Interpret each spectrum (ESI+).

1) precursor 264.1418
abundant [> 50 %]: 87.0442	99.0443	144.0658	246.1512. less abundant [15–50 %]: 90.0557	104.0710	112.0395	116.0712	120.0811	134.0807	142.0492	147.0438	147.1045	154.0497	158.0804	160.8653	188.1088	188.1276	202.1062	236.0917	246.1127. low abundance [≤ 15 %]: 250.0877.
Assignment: Low-mass fragments fit 120.0811 C8H10N+. Often a marker: 120.0811 (phenylalanine immonium); isomers are possible. Formula: undetermined. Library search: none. Retention time: 50 s.

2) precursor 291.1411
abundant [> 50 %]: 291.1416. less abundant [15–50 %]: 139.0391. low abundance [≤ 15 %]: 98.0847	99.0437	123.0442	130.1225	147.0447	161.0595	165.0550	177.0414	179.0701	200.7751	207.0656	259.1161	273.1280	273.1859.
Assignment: Low-mass fragments fit 130.1225 C7H16NO+, 123.0442 C7H7O2+. Formula: undetermined. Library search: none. Retention time: 51 s.

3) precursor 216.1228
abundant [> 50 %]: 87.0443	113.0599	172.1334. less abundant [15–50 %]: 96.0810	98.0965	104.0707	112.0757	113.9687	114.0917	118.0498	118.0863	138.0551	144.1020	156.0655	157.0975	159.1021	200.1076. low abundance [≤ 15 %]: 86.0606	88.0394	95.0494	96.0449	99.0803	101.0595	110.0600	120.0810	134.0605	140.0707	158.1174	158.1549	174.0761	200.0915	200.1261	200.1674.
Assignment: Ion formula probably C10H18NO4+. Confidence 0.83. Retention time: 44 s.
Peak assignments: m/z 200.0915 C9H14NO4+ (loss of CH4); m/z 174.0761 C7H12NO4+ (loss of C3H6); m/z 172.1334 C9H18NO2+ (loss of CO2); m/z 159.1021 C8H15O3+ (loss of C2H3NO); m/z 158.1174 C8H16NO2+ (loss of C2H2O2); m/z 156.0655 C7H10NO3+ (loss of C3H8O); m/z 144.1020 C7H14NO2+ (loss of C3H4O2); m/z 140.0707 C7H10NO2+ (loss of C3H8O2); m/z 138.0551 C7H8NO2+ (loss of C3H10O2); m/z 134.0605 C8H8NO+ (loss of C2H10O3); m/z 120.0810 C8H10N+ (loss of C2H8O4); m/z 118.0863 C5H12NO2+ (loss of C5H6O2); m/z 118.0498 C4H8NO3+ (loss of C6H10O); m/z 114.0917 C6H12NO+; m/z 113.0599 C6H9O2+; m/z 112.0757 C6H10NO+; m/z 110.0600 C6H8NO+; m/z 104.0707 C4H10NO2+; m/z 101.0595 C5H9O2+; m/z 99.0803 C6H11O+; m/z 98.0965 C6H12N+; m/z 96.0810 C6H10N+; m/z 96.0449 C5H6NO+; m/z 95.0494 C6H7O+; m/z 88.0394 C3H6NO2+; m/z 87.0443 C4H7O2+; m/z 86.0606 C4H8NO+

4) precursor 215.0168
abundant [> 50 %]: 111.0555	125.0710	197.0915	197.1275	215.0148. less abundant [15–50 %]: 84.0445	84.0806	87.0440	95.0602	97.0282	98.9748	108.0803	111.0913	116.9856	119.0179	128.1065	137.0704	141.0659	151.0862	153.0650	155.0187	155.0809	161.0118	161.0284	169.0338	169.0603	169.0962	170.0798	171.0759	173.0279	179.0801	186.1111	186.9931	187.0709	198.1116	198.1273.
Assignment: Low-mass fragments fit 97.0282 C5H5O2+, 87.0440 C4H7O2+. Formula: undetermined. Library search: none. Retention time: 23 s.

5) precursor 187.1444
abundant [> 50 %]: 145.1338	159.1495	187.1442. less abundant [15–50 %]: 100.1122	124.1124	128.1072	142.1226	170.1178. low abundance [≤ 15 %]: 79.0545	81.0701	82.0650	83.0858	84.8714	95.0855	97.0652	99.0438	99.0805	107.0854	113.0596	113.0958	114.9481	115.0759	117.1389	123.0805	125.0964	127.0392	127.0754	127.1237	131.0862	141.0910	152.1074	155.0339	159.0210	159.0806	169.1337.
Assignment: [M+H]+ of C9H18N2O2; best candidate, uncertain: N-(6-formamidohexyl)acetamide, CC(=O)NCCCCCCNC=O. Likely class: Carboxylic acids and derivatives. Confidence 0.62. Retention time: 72 s.
Chance of each structure for C9H18N2O2 [M+H]+: N-(6-formamidohexyl)acetamide, CC(=O)NCCCCCCNC=O: 62%; something else: 38%
Peak assignments: m/z 187.1442 C9H19N2O2+ precursor; m/z 170.1178 C9H16NO2+ (loss of NH3); m/z 169.1337 C9H17N2O+ (loss of H2O); m/z 159.1495 C8H19N2O+ (loss of CO); m/z 152.1074 C9H14NO+ (loss of H2O + NH3); m/z 145.1338 C7H17N2O+ (loss of C2H2O); m/z 142.1226 C8H16NO+ (loss of CH3NO); m/z 141.0910 C8H13O2+ (loss of CH6N2); m/z 128.1072 C7H14NO+ (loss of C2H5NO); m/z 127.0754 C7H11O2+ (loss of C2H8N2); m/z 124.1124 C8H14N+ (loss of CH5NO2); m/z 117.1389 C6H17N2+ (loss of C3H2O2); m/z 107.0854 C8H11+ (loss of CH8N2O2); m/z 100.1122 C6H14N+ (loss of C3H5NO2); m/z 97.0652 C6H9O+ (loss of C3H10N2O); m/z 95.0855 C7H11+ (loss of C2H8N2O2); m/z 83.0858 C6H11+; m/z 81.0701 C6H9+; m/z 79.0545 C6H7+

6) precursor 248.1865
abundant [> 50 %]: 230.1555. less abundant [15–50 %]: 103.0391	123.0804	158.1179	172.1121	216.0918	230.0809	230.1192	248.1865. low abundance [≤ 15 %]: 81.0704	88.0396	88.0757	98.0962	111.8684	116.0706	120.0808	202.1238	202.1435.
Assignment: Ion formula probably C12H26NO4+. This scan alone may not settle the call. Retention time: 43 s.

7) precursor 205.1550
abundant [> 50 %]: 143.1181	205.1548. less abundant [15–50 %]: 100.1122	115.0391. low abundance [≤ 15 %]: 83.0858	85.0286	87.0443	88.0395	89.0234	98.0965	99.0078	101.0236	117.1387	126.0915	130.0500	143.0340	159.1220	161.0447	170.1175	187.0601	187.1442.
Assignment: [M+H]+ of C9H20N2O3; best candidate, uncertain: 2-hydroxyethyl N-(6-aminohexyl)carbamate, NCCCCCCNC(=O)OCCO. Likely class: Carboxylic acids and derivatives. Confidence 0.64. Retention time: 26 s.
Chance of each structure for C9H20N2O3 [M+H]+: 2-hydroxyethyl N-(6-aminohexyl)carbamate, NCCCCCCNC(=O)OCCO: 64%; NCCCCCCNC(=O)C(O)CO (in silico): 3%; something else: 33%
Peak assignments: m/z 205.1548 C9H21N2O3+ precursor; m/z 143.1181 C7H15N2O+ (loss of C2H6O2); m/z 126.0915 C7H12NO+ (loss of C2H9NO2); m/z 117.1387 C6H17N2+ (loss of C3H4O3); m/z 100.1122 C6H14N+; m/z 98.0965 C6H12N+; m/z 83.0858 C6H11+

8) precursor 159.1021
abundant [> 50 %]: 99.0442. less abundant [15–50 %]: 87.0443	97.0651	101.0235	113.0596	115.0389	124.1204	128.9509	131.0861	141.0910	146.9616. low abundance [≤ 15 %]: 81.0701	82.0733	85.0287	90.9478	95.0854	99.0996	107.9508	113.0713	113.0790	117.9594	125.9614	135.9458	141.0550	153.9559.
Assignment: Ion C8H15O3+, likely [M+H]+ of C8H14O3; structure open. Confidence 0.86. Retention time: 41 s.
Peak assignments: m/z 141.0910 C8H13O2+ (loss of H2O); m/z 115.0389 C5H7O3+ (loss of C3H8); m/z 113.0596 C6H9O2+ (loss of C2H6O); m/z 101.0235 C4H5O3+ (loss of C4H10); m/z 99.0442 C5H7O2+ (loss of C3H8O); m/z 97.0651 C6H9O+ (loss of C2H6O2); m/z 95.0854 C7H11+ (loss of CH2O2 + H2O); m/z 87.0443 C4H7O2+ (loss of C4H8O); m/z 85.0287 C4H5O2+ (loss of C4H10O); m/z 81.0701 C6H9+ (loss of C2H6O3)

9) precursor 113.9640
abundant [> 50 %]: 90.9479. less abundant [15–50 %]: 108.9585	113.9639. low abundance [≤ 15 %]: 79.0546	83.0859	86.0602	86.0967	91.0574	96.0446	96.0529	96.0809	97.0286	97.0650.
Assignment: Formula: undetermined. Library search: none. Retention time: 40 s.

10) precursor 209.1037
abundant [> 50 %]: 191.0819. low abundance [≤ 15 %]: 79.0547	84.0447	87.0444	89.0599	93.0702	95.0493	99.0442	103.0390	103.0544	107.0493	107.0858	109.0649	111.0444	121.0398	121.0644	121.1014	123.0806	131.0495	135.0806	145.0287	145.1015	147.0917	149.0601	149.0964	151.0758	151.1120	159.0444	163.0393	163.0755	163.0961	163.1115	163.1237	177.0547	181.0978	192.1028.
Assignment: Low-mass fragments fit 103.0390 C4H7O3+, 87.0444 C4H7O2+. Formula: undetermined. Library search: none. Retention time: 36 s.

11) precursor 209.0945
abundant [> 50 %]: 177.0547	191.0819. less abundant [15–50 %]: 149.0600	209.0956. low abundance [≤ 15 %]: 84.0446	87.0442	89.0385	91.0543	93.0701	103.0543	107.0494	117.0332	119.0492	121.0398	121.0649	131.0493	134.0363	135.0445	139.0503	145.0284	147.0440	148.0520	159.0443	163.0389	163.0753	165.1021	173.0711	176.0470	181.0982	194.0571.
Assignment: Low-mass fragments fit 121.0649 C8H9O+, 103.0543 C8H7+. Formula: undetermined. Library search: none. Retention time: 29 s.

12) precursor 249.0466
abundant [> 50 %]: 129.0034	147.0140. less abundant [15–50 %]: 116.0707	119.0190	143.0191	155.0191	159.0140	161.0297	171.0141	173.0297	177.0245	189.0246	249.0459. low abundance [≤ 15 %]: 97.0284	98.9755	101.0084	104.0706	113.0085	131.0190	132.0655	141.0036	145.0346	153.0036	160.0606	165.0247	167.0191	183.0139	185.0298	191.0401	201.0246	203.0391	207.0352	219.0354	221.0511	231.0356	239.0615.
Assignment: Losses from the precursor: C2H4O2 to 189.0246. Formula: undetermined. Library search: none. Retention time: 21 s.

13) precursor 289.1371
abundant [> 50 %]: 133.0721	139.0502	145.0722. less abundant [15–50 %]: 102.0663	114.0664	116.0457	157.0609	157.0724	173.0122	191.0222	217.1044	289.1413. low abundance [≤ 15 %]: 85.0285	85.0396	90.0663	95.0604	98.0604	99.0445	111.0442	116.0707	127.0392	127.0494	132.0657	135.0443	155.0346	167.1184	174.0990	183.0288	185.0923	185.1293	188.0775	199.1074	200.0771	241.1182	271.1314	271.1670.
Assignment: Ion formula probably C8H17N8O4+. Confidence 0.81. Retention time: 27 s.
Peak assignments: m/z 217.1044 C6H13N6O3+ (loss of C2H4N2O); m/z 188.0775 C5H10N5O3+; m/z 174.0990 C5H12N5O2+; m/z 157.0724 C5H9N4O2+; m/z 145.0722 C4H9N4O2+; m/z 116.0457 C3H6N3O2+; m/z 114.0664 C4H8N3O+; m/z 102.0663 C3H8N3O+; m/z 85.0396 C3H5N2O+

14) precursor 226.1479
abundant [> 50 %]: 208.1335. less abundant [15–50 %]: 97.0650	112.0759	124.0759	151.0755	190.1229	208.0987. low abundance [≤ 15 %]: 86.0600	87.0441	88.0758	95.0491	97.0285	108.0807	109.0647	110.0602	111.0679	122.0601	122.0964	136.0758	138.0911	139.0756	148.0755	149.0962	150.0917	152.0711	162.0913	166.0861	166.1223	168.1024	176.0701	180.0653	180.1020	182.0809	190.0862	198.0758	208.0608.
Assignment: Formula: undetermined. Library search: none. Retention time: 34 s.

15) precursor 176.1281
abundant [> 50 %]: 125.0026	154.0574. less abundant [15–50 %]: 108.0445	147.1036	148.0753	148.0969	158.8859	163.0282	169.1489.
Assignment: The ion is C8H18NO3+. This scan alone may not settle the call. Retention time: 78 s.

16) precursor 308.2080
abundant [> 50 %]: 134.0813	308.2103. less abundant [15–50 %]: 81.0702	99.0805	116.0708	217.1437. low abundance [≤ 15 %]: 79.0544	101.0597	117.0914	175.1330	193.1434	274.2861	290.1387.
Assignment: Losses from the precursor: C3H9NO2 to 217.1437. Formula candidates: C14H30NO6+ (score 0.56, explains 90%). Assuming C14H30NO6+: main product ions: 217.1437 C11H21O4+, 193.1434 C9H21O4+, 175.1330 C9H19O3+, 117.0914 C6H13O2+, 101.0597 C5H9O2+, 99.0805 C6H11O+, 81.0702 C6H9+, 79.0544 C6H7+. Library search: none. Retention time: 87 s.

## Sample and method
Species named by the depositors: Homo sapiens
Instrument: Q Exactive
This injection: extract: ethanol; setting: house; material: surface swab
Dataset: Homechem LCMS data
Tags: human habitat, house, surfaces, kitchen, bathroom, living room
